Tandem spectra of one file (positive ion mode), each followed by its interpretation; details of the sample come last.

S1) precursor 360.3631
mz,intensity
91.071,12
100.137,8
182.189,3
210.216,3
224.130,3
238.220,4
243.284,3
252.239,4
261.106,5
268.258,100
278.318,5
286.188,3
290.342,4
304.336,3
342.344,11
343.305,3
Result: Best ion formula, uncertain: C25H46N+. A better scan would help confirm this. Some main peaks are unassigned, so the spectrum may be mixed. tR 10.1 min.

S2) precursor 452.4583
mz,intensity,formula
100.088,61,
145.120,4,
308.305,18,
322.365,2,
378.226,4,
379.395,100,C26H51O+ loss of C2H7N3
424.374,5,
434.437,91,
Result: Best ion formula, uncertain: C28H58N3O+. A better scan would help confirm this. (p = 0.89). tR 10.1 min.

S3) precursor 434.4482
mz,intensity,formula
100.088,100,C4H10N3+
184.019,14,
283.336,3,
284.252,6,
360.311,5,
361.398,4,
377.350,5,
403.379,8,
416.331,4,
425.459,18,
Result: Best ion formula, uncertain: C28H56N3+. Another ion of the same compound would help confirm this. (p = 0.82). tR 10.2 min.

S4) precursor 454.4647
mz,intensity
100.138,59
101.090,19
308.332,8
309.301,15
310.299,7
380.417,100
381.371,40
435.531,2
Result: Best ion formula, uncertain: C28H58N3O+. The selected precursor is its M+2 isotope peak. tR 10.3 min.

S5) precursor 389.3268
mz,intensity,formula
136.017,8,
141.069,8,
181.015,8,
198.799,9,
200.154,7,
263.045,8,
271.307,8,
283.264,100,C18H35O2+
288.946,9,
296.332,29,
329.059,9,
346.683,8,
Result: Best ion formula, uncertain: C22H45O5+. (p = 0.66). tR 10.3 min.
Candidates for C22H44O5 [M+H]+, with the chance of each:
  2-[2-(2-hydroxyethoxy)ethoxy]ethyl hexadecanoate, CCCCCCCCCCCCCCCC(=O)OCCOCCOCCO: 48%
  not listed: 52%

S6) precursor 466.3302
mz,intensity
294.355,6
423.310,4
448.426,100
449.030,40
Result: The ion is C23H49NO6P+. A better scan would help confirm this. Some main peaks are unassigned, so the spectrum may be mixed. tR 10.5 min.

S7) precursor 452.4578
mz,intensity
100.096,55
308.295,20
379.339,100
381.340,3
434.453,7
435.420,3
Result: Best ion formula, uncertain: C28H58N3O+. A better scan would help confirm this. Some main peaks are unassigned, so the spectrum may be mixed. tR 10.7 min.

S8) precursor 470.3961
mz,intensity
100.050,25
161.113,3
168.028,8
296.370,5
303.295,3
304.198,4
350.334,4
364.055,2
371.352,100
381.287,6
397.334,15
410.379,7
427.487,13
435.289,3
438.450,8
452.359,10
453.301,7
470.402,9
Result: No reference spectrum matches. Tentative formulas, best first: C26H52N3O4+, score 0.09. tR 11.1 min.

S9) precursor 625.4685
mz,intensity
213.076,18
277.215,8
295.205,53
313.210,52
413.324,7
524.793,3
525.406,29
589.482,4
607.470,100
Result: The ion is C36H65O8+. Another ion of the same compound would help confirm this. Some main peaks are unassigned, so the spectrum may be mixed. tR 11.5 min.

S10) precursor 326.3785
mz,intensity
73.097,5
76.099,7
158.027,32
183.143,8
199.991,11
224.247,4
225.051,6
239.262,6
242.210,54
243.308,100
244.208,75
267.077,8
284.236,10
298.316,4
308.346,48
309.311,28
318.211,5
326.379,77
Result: Best ion formula, uncertain: C22H48N+. Some main peaks are unassigned, so the spectrum may be mixed. tR 11.6 min.

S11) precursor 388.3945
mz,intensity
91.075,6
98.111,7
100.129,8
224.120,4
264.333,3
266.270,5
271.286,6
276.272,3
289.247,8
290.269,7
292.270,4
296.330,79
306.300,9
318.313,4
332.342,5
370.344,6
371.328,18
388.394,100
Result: Best ion formula, uncertain: C27H50N+. tR 12.0 min.

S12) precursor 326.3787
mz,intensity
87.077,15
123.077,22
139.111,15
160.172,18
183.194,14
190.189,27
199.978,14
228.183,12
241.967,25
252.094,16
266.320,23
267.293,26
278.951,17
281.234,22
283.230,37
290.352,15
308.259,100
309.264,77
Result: Best ion formula, uncertain: C22H48N+. tR 12.0 min.

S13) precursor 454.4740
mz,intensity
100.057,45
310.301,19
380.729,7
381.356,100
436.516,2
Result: The ion is C28H60N3O+. A better scan would help confirm this. Some main peaks are unassigned, so the spectrum may be mixed. tR 12.2 min.

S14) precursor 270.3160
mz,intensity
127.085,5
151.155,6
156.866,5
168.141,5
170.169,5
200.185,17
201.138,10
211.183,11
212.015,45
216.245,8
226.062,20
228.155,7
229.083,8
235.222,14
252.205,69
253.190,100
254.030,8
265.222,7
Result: Best ion formula, uncertain: C18H40N+. Some main peaks are unassigned, so the spectrum may be mixed. tR 12.5 min.

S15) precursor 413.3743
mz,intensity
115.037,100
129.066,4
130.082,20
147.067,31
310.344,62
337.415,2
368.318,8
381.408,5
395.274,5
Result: The ion is C24H49N2O3+. A better scan would help confirm this. Some main peaks are unassigned, so the spectrum may be mixed. tR 12.5 min.

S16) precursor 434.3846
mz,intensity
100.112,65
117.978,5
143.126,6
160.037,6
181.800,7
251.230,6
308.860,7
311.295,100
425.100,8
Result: Best ion formula, uncertain: C24H52NO5+. tR 12.5 min.

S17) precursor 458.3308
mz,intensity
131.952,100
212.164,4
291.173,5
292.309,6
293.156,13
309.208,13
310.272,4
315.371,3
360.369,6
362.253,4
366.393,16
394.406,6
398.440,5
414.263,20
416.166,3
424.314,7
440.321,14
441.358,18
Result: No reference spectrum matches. Tentative formulas, best first: C25H48NO4S+, score 0.10. Mass differences fit H2O to 440.321. tR 12.6 min.

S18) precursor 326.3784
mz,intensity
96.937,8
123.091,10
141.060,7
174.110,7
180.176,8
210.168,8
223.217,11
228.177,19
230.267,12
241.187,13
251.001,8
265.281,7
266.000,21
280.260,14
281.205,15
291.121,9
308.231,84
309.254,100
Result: Best ion formula, uncertain: C22H48N+. Some main peaks are unassigned, so the spectrum may be mixed. tR 12.8 min.

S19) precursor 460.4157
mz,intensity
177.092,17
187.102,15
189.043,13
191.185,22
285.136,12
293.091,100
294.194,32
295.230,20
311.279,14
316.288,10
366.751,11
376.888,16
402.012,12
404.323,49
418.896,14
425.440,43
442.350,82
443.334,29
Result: Best ion formula, uncertain: C30H54NO2+. Some main peaks are unassigned, so the spectrum may be mixed. tR 13.0 min.

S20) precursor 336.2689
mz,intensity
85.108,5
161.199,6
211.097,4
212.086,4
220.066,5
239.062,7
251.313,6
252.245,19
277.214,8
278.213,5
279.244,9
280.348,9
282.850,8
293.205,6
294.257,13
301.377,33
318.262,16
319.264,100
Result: Best ion formula, uncertain: C24H34N+. A better scan would help confirm this. Some main peaks are unassigned, so the spectrum may be mixed. tR 13.5 min.

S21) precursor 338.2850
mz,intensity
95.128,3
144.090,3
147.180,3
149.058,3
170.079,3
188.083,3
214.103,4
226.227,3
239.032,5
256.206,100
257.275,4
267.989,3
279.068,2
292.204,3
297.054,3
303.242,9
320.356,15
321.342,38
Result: Best ion formula, uncertain: C24H36N+. tR 13.5 min.

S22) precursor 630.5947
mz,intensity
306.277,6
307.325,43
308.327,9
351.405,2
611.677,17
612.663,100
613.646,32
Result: Likely inorganic or metal-containing ion. A better scan would help confirm this. (p = 0.78). tR 13.7 min.

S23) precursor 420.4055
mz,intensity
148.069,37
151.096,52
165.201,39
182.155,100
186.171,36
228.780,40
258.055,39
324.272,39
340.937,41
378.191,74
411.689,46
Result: Best ion formula, uncertain: C24H54NO4+. tR 14.6 min.

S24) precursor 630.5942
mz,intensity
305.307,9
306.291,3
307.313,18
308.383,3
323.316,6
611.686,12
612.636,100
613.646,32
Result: Likely inorganic or metal-containing ion. (p = 0.80). tR 14.7 min.

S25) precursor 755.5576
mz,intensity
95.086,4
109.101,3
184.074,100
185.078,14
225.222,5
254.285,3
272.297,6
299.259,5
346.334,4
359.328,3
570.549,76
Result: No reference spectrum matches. Tentative formulas, best first: C45H75N2O7+, score 0.11. tR 16.7 min.

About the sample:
Species: Homo sapiens
Acquired on: LTQ Orbitrap Velos
Preparation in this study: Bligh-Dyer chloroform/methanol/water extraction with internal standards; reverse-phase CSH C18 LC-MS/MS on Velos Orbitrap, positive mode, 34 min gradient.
Study design: Lipidomics of human HEK293T cells to see how SARS-CoV-2 changes host lipids. Cells were either infected with SARS-CoV-2 or mock-infected, or transfected with individual viral proteins or an empty vector control.
This injection: treatment: SARS-CoV-2 infection (USA-WA1/2020); material: cells; strain: HEK293T-ACE2
Study: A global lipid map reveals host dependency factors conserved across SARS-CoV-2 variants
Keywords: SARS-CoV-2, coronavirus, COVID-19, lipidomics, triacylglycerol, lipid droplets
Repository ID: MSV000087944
